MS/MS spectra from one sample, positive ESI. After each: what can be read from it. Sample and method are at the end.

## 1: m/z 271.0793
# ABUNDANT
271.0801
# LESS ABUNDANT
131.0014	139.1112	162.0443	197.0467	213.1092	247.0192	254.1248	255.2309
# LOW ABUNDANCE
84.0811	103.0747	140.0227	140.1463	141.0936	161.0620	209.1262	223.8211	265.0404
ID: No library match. No confident formula. Low-mass fragments fit 84.0811 C5H10N+. Elutes at 143 s.

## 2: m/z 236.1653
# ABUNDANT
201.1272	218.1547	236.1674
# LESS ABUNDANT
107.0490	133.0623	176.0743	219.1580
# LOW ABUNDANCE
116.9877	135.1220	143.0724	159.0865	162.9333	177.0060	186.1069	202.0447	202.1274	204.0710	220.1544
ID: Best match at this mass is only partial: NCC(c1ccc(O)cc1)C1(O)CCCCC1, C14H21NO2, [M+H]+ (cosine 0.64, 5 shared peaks). Ranked ion formulas (unconfirmed): C14H22NO2+, score 0.83. If right, neutral C14H21NO2, [M+H]+. If C14H22NO2+: assigned ions: 218.1547 C14H20NO+, 201.1272 C14H17O+, 107.0490 C7H7O+. Losses from the precursor: H2O to 218.1547, H2O + NH3 to 201.1272. Elutes at 128 s.

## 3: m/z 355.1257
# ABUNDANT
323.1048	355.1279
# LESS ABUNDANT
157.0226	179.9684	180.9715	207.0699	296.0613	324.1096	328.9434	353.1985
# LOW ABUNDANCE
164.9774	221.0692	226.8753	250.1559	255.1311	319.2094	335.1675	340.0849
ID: Ion formula probably C17H20N2NaO5+. This scan alone may not settle the call. Much of the strong signal is not assigned to this ion. Elutes at 202 s.

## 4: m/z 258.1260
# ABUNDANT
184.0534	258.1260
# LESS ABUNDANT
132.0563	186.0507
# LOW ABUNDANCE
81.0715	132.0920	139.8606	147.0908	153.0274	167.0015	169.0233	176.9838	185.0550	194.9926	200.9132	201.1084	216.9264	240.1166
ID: Ion formula probably C13H21ClNO2+. Elutes at 131 s.
Assigned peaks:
184.0534 = C9H11ClNO+ loss of C4H10O
240.1166 = C13H19ClNO+ loss of H2O
258.1260 = precursor

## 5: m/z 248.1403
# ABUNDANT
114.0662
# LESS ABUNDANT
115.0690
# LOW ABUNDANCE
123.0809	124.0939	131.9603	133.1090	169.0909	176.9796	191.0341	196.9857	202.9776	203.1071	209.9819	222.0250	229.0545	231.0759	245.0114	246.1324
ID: Ion formula probably C13H18N3O2+. Elutes at 140 s.
Assigned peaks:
114.0662 = C4H8N3O+
123.0809 = C8H11O+

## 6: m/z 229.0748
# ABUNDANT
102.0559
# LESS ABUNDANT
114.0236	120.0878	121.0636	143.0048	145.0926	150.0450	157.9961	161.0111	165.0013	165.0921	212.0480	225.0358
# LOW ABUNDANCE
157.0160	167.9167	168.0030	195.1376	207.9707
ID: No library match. Ranked ion formulas (unconfirmed): C10H14ClN2O2+, score 0.22. Losses from the precursor: NH3 to 212.0480, C5H8 to 161.0111. Low-mass fragments fit 165.0921 C10H13O2+, 102.0559 C4H8NO2+. Elutes at 192 s.

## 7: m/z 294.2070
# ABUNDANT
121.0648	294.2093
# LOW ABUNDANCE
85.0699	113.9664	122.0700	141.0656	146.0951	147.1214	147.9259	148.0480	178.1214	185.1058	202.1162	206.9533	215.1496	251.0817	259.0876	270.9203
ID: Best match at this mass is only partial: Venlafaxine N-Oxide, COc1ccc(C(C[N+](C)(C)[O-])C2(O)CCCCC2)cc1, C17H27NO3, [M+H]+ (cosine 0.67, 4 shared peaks). Ranked ion formulas (unconfirmed): C17H28NO3+, score 0.12. Elutes at 199 s.

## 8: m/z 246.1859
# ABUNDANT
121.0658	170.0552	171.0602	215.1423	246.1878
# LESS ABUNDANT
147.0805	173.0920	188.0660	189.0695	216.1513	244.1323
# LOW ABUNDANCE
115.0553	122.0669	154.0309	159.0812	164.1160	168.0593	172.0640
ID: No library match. No confident formula. Low-mass fragments fit 121.0658 C8H9O+, 115.0553 C9H7+. Elutes at 178 s.

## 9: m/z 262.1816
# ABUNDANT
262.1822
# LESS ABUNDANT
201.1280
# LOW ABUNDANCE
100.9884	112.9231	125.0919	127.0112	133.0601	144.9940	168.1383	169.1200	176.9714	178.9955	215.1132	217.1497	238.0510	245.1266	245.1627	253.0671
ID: Ion formula probably C16H24NO2+. This scan alone may not settle the call. Elutes at 165 s.

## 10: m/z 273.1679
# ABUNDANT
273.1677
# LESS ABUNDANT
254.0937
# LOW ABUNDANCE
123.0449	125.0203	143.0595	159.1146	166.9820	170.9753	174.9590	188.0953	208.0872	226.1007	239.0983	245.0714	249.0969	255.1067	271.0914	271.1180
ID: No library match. No confident formula. Elutes at 159 s.

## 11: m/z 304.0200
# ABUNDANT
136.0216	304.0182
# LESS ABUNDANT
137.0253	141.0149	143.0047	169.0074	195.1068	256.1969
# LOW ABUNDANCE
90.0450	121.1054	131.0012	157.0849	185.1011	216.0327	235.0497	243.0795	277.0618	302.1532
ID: Ion formula probably C15H11ClNO2S+. This scan alone may not settle the call. Elutes at 151 s.

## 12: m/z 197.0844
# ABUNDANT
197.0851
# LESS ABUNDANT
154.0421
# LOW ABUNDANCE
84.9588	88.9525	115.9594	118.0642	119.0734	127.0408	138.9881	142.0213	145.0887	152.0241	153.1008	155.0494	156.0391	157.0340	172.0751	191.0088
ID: [M+H]+ of C10H13ClN2; best candidate, uncertain: 1-(3-Chlorophenyl)piperazine, Clc1cccc(N2CCNCC2)c1. Likely class: Diazinanes. Elutes at 144 s.
Possible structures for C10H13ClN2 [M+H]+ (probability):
1-(3-Chlorophenyl)piperazine, Clc1cccc(N2CCNCC2)c1 0.56
Para-Chlorophenylpiperazine, Clc1ccc(N2CCNCC2)cc1 0.19
something else 0.25
Assigned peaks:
119.0734 = C8H9N+•
154.0421 = C8H9ClN+ loss of C2H5N
197.0851 = precursor

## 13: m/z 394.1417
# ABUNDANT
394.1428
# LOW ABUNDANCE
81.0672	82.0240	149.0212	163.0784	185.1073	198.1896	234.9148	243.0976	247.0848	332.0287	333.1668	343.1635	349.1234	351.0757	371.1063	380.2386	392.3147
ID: Ion formula probably C19H22ClN5NaO+. Another ion of the same compound would help confirm this. Elutes at 192 s.

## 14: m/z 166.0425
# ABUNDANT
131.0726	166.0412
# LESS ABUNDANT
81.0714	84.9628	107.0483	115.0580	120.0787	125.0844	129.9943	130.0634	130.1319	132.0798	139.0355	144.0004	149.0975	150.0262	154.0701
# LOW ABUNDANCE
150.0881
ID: Ion formula probably C9H9ClN+. May be an in-source fragment. Much of the strong signal is not assigned to this ion. Elutes at 147 s.

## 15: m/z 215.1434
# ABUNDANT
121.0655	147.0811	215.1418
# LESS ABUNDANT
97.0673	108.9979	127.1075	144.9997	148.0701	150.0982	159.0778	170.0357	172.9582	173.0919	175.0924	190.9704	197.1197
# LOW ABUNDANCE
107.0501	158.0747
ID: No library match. No confident formula. Losses from the precursor: C5H8 to 147.0811. Low-mass fragments fit 121.0655 C8H9O+, 107.0501 C7H7O+. Elutes at 173 s.

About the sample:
Organism: Homo sapiens
Mass spectrometer: maXis 4G
Preparation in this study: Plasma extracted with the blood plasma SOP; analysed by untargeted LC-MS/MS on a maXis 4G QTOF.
Material: blood plasma
Clinical group: healthy
Title: Nobel twin study blood plasma
Accession: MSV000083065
